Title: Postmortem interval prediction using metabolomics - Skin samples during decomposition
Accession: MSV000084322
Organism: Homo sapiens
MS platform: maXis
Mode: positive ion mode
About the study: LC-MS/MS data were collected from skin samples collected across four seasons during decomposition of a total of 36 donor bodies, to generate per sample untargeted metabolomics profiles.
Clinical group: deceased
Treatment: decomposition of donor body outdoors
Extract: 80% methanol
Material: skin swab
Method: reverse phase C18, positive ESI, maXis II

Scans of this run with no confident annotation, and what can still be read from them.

Spectrum(spectrumId=1, selectedIonMz=228.1229, rtSeconds=199, peak_list={149.0596: (100, "C9H9O2+ loss of C2H9NO2"), 211.0956: (89, "C11H15O4+ loss of NH3"), 105.0360: 38, 215.0232: 32, 209.1439: 25, 139.1160: 16, 212.1021: 14, 150.0614: 13, 173.1310: 13, 149.0240: 12, 179.0000: 11, 191.1441: 11, 105.0035: 10, 191.1118: 10, 193.1170: 9, 151.1084: 9, 154.1624: 9, 113.0393: (8, "C9H5+")})
Interpretation: Best ion formula, uncertain: C11H18NO4+. Confidence 0.81.

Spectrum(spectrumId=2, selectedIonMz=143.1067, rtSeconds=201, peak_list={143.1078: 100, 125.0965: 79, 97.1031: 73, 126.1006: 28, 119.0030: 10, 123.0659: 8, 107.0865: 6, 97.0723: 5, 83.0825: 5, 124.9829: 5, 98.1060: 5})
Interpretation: Composition C8H15O2+; not identified further. A better scan would help confirm this.

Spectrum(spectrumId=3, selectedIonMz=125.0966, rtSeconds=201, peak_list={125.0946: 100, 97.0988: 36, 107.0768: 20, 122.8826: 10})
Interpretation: Best ion formula, uncertain: C8H13O+. This ion alone may not settle the call.

Spectrum(spectrumId=4, selectedIonMz=575.2234, rtSeconds=203, peak_list={365.1357: 100, 366.1360: 19, 337.1041: 15, 233.0769: (13, "C11H14NaO4+"), 367.2147: (8, "C20H31O6+"), 367.1533: 6, 338.1056: 6, 365.2007: 5, 261.1095: 4, 261.0976: 4, 251.1187: 4, 233.1128: 4, 363.1743: 3, 367.1899: 3, 367.1204: 3, 366.0380: 3, 301.0890: 2, 263.0987: 2})
Interpretation: Ion C31H36NaO9+, likely [M+Na]+ of C31H36O9; structure open. A better scan would help confirm this. Confidence 0.74.

Spectrum(spectrumId=5, selectedIonMz=117.0917, rtSeconds=204, peak_list={117.0901: (100, "C6H13O2+ precursor"), 89.0587: (11, "C4H9O2+ loss of C2H4"), 89.0420: 4, 91.0515: 3, 87.0501: 3})
Interpretation: Ion C6H13O2+, likely [M+H]+ of C6H12O2; structure open. A better scan would help confirm this. Confidence 0.79.
Possible structures for C6H12O2 [M+H]+ (probability): Butyl acetate, CCCCOC(C)=O: 0.27 | Ethyl isobutyrate, CCOC(=O)C(C)C: 0.17 | ethyl butanoate, CCCC(=O)OCC: 0.12 | none of these: 0.44

Spectrum(spectrumId=6, selectedIonMz=459.2318, rtSeconds=204, peak_list={233.0799: (100, "C13H13O4+"), 249.1471: (23, "C15H21O3+"), 234.0862: 17, 233.0310: 5, 457.1780: 4, 459.2365: (4, "C26H35O7+ precursor"), 249.0854: 3, 251.1218: 3, 259.0886: 3, 251.1656: 3, 233.1857: 3, 163.1224: 3, 221.1252: 3, 233.0069: 3, 247.0967: 2, 216.9848: 2, 231.0778: 2, 285.1161: 2})
Interpretation: Best ion formula, uncertain: C26H35O7+. A better scan would help confirm this. Confidence 0.67.

Spectrum(spectrumId=7, selectedIonMz=181.0859, rtSeconds=205, peak_list={105.0343: (100, "C7H5O+ loss of C3H8O2"), 181.0871: (26, "C10H13O3+ precursor"), 163.0759: (25, "C10H11O2+ loss of H2O"), 123.0467: 12, 106.0394: 7, 105.0020: 7, 163.1353: 7, 165.1159: 6, 163.0519: 6, 164.0804: 6, 106.0097: 6, 153.1430: 4, 146.9950: 3, 171.0307: 3, 159.9568: 3, 95.0860: 3})
Interpretation: Ion C10H13O3+, likely [M+H]+ of C10H12O3; structure open. A better scan would help confirm this. Confidence 0.90.
Possible structures for C10H12O3 [M+H]+ (probability): 3-hydroxypropyl benzoate, O=C(OCCCO)c1ccccc1: 0.24 | 2-hydroxypropyl benzoate, CC(O)COC(=O)c1ccccc1: 0.08 | none of these: 0.68

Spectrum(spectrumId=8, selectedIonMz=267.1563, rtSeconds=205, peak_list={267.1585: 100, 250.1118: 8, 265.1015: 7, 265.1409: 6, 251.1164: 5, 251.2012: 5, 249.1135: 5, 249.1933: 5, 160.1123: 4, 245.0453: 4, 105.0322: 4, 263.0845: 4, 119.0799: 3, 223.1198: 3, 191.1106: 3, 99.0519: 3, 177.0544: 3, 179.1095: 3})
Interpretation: Best ion formula, uncertain: C15H23O4+. A better scan would help confirm this.

Spectrum(spectrumId=9, selectedIonMz=332.1495, rtSeconds=206, peak_list={149.0584: (100, "C9H9O2+"), 315.1284: 15, 150.0584: 13, 313.2060: 13, 95.0497: (12, "C6H7O+"), 219.0570: 11, 105.0284: 10, 108.0538: 10, 219.1429: 10, 315.1850: 10, 252.1544: 9, 211.0777: (9, "C14H11O2+"), 189.0900: (9, "C12H13O2+"), 251.0679: (9, "C16H11O3+ loss of C2H11NO2"), 295.1230: 8, 296.1929: 8, 213.1093: 8, 215.0299: 8})
Interpretation: Best ion formula, uncertain: C18H22NO5+. A better scan would help confirm this. Confidence 0.87.

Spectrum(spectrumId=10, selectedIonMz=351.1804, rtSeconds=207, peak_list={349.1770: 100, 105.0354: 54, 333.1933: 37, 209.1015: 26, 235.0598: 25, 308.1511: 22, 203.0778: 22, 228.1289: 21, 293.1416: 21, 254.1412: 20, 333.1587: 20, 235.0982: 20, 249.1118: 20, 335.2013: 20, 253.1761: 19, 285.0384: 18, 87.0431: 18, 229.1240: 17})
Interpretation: Low-mass fragments fit 87.0431 C4H7O2+.

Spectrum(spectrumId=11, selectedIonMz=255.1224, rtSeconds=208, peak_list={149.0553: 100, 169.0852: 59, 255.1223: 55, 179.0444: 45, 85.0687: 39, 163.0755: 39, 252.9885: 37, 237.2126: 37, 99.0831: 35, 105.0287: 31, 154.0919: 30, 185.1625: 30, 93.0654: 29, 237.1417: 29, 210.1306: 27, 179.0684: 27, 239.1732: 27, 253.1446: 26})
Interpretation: Best ion formula, uncertain: C13H19O5+. A better scan would help confirm this. Much of the strong signal is not assigned to this ion.

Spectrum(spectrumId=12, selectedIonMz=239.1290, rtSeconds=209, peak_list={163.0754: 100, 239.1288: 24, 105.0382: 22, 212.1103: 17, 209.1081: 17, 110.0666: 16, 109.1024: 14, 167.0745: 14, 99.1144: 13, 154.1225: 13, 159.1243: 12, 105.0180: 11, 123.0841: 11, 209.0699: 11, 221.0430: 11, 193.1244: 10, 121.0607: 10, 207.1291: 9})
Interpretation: Composition C13H19O4+; not identified further. A better scan would help confirm this.

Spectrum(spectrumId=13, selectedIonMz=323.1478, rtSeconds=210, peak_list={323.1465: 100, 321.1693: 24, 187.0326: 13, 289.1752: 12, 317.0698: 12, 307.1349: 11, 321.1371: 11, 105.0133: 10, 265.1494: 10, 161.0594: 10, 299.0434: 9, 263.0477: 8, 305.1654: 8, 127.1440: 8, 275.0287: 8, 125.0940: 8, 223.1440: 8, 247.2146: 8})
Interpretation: Not annotated.

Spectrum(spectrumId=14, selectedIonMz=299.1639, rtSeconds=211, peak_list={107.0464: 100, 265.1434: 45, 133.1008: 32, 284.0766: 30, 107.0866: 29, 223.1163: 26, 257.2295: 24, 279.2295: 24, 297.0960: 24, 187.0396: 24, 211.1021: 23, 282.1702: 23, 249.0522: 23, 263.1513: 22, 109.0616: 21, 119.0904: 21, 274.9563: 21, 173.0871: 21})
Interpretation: Best ion formula, uncertain: C19H23O3+. A better scan would help confirm this. Much of the strong signal is not assigned to this ion.

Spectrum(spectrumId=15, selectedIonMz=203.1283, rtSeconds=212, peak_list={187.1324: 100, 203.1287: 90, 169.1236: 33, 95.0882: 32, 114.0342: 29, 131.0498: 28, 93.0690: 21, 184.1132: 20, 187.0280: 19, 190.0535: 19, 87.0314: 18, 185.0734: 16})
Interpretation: Composition C10H19O4+; not identified further. A better scan would help confirm this.
